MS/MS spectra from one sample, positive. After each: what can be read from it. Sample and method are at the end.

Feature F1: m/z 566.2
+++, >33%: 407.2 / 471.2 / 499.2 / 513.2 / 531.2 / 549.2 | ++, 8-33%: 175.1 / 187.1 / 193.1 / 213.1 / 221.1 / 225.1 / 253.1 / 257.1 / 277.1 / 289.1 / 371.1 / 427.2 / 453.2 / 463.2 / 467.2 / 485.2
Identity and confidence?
Tentative composition C27H36NO12+. Confidence 0.79. Observed at 134 s.

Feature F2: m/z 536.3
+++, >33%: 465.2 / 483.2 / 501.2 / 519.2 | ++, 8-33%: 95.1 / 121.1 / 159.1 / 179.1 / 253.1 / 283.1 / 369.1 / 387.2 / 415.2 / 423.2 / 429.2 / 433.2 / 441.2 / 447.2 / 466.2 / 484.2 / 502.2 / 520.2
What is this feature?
Likely formula C27H34O10 ([M+NH4]+, ion C27H38NO10+). Confidence 0.81. Observed at 154 s.
Possible structures for C27H34O10 [M+NH4]+ (probability): COC(=O)C(O)C1C2(C)CC3(O)C4C(OC56CC(=O)OC(c7ccoc7)C5(C)CCC(C13C)C46O)C2O 0.38 | COC(=O)C(O)C1C(C)(C)C(=O)C2(O)CC34OC2(O)C1(C)C3CCC1(C)C(c2ccoc2)OC(=O)CC14 0.05 | not listed 0.57

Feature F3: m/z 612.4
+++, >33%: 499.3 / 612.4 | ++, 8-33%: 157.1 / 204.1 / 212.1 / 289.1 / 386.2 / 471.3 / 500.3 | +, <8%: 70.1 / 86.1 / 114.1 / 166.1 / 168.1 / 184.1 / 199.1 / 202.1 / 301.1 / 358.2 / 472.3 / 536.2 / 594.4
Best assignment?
Tentatively Destruxin Ed1, CCC(C)C1NC(=O)C2CCCN2C(=O)C(CC(O)CO)OC(=O)CCNC(=O)C(C)N(C)C(=O)C(C(C)C)N(C)C1=O or a related isomer (C29H49N5O9, [M+H]+). A better scan would help confirm this. Confidence 0.61. Observed at 161 s.
Possible structures for C29H49N5O9 [M+H]+ (probability): Destruxin Ed1, CCC(C)C1NC(=O)C2CCCN2C(=O)C(CC(O)CO)OC(=O)CCNC(=O)C(C)N(C)C(=O)C(C(C)C)N(C)C1=O 0.33 | CC(C)C1N=C(O)C2C(C)CCN2C(=O)C(CC(O)CO)OC(=O)CCN=C(O)C(C)N(C)C(=O)C(C(C)C)N(C)C1=O 0.04 | not listed 0.63

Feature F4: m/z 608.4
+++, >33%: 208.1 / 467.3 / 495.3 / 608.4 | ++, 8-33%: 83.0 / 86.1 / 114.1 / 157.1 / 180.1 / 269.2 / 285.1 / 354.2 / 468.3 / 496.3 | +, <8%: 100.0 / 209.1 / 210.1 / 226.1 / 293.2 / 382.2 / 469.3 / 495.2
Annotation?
Tentatively CCC(C)C1NC(=O)C2CCCCN2C(=O)C(CC2CO2)OC(=O)CCNC(=O)C(C)N(C)C(=O)C(C(C)C)N(C)C1=O or a related isomer (C30H49N5O8, [M+H]+). Class: Peptidomimetics. Confidence 0.54. Observed at 185 s.

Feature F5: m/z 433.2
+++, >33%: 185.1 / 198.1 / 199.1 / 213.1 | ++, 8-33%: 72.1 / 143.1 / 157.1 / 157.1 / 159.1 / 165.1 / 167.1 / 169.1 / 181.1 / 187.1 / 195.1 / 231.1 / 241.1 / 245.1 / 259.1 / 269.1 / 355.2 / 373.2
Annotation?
Tentative composition C23H29O8+. Confidence 0.81. Observed at 196 s.

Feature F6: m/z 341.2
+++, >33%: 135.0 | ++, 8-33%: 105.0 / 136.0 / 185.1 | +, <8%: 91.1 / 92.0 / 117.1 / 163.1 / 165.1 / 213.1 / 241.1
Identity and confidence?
Likely formula C21H24O4 ([M+H]+, ion C21H25O4+). Confidence 0.82. Observed at 218 s.

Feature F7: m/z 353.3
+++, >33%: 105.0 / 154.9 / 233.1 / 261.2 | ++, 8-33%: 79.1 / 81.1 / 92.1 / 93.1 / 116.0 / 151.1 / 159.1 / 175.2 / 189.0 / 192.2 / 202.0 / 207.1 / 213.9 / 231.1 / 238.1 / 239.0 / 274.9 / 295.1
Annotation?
The ion is C21H37O4+. A better scan would help confirm this. Observed at 224 s.

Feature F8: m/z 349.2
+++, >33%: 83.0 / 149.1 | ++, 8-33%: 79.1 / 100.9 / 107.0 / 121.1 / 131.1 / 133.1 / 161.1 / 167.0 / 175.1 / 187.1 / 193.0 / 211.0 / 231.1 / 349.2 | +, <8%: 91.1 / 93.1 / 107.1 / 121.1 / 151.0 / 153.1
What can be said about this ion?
Tentative composition C20H29O5+. Confidence 0.83. Observed at 233 s.

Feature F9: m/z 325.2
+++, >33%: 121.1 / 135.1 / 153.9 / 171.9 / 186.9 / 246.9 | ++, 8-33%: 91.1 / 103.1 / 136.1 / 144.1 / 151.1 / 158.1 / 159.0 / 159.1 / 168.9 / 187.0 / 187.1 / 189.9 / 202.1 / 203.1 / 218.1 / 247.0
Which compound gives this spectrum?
Tentative composition C21H25O3+. Another ion of the same compound would help confirm this. Observed at 241 s.

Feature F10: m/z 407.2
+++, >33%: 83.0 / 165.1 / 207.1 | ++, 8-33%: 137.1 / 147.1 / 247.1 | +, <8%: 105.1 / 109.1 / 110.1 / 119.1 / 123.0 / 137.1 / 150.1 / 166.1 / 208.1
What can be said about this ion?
Likely formula C22H30O7 ([M+H]+, ion C22H31O7+). Class: Prenol lipids. Confidence 0.74. Observed at 248 s.
Possible structures for C22H30O7 [M+H]+ (probability): CC=C(C)C(=O)OCC1=CC(OC(=O)C(C)=CC)C(C(C)C)C(OC(C)=O)C1=O 0.38 | not listed 0.62

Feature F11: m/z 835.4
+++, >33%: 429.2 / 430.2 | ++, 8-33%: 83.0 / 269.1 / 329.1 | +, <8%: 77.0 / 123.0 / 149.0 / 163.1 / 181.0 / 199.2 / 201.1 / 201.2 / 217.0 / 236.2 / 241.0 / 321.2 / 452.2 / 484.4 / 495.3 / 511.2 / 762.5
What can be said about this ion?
Tentative composition C44H60NaO14+. Another ion of the same compound would help confirm this. Confidence 0.68. Observed at 250 s.

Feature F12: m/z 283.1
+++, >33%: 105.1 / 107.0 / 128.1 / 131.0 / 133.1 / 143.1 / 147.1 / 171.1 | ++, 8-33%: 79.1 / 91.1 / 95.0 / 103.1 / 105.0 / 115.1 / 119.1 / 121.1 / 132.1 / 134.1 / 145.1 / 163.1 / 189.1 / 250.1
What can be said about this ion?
Likely formula C18H18O3 ([M+H]+, ion C18H19O3+). Confidence 0.83. Observed at 254 s.
Possible structures for C18H18O3 [M+H]+ (probability): CC(=O)Cc1ccc2c(c1)C(C)C(c1ccc(O)cc1)O2 0.06 | CC1OC1c1ccc2c(c1)C(C)C(c1ccc(O)cc1)O2 (in silico) 0.05 | CC=C(C(=CCO)c1ccc(O)cc1)c1ccc(O)cc1 0.04 | not listed 0.85

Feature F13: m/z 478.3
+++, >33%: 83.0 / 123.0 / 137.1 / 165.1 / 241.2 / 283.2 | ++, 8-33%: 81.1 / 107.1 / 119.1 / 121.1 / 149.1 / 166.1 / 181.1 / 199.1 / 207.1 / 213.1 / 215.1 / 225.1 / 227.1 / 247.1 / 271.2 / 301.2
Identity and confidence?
Tentative composition C27H44NO6+. Confidence 0.54. Observed at 260 s.

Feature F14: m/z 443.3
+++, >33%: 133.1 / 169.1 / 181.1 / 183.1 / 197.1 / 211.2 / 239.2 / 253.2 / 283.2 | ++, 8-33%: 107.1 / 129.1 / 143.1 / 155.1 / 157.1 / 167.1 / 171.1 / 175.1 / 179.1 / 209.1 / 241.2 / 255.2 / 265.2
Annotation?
Tentative composition C27H39O5+. Another ion of the same compound would help confirm this. Confidence 0.67. Observed at 264 s.

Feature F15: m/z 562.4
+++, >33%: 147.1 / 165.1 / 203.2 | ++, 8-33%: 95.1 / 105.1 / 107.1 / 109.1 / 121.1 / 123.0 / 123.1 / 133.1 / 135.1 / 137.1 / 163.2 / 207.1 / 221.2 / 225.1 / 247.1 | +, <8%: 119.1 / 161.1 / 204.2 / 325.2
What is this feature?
Tentative composition C32H52NO7+. Confidence 0.54. Observed at 281 s.

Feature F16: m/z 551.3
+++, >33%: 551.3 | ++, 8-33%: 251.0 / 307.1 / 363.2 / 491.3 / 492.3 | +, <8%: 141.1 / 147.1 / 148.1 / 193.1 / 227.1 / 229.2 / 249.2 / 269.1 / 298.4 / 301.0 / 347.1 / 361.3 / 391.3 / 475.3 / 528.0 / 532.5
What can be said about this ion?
Tentative composition C32H48NaO6+. Confidence 0.55. Observed at 298 s.

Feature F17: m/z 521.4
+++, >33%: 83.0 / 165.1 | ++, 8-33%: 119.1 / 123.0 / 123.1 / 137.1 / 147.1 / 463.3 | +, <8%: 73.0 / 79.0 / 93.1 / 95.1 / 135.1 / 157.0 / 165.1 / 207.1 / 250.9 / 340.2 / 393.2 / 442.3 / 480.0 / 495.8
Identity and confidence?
Tentative composition C31H53O6+. Confidence 0.80. Observed at 329 s.

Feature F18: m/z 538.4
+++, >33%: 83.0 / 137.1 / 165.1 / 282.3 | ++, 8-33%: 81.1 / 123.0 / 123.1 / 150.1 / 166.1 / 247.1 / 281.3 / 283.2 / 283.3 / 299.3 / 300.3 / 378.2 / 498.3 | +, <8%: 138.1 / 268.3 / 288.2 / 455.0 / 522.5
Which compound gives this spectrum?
Tentative composition C31H56NO6+. Another ion of the same compound would help confirm this. Confidence 0.79. Observed at 329 s.

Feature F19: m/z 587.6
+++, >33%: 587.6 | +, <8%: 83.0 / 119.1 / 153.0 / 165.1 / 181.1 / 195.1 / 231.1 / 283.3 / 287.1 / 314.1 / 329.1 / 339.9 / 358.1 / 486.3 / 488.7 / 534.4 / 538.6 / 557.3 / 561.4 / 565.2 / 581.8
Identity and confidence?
The ion is C36H72N2NaO2+. Another ion of the same compound would help confirm this. Observed at 342 s.

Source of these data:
MS platform: Maxis II HD Bruker q-TOF
Sample metadata: run type: standard
Dataset: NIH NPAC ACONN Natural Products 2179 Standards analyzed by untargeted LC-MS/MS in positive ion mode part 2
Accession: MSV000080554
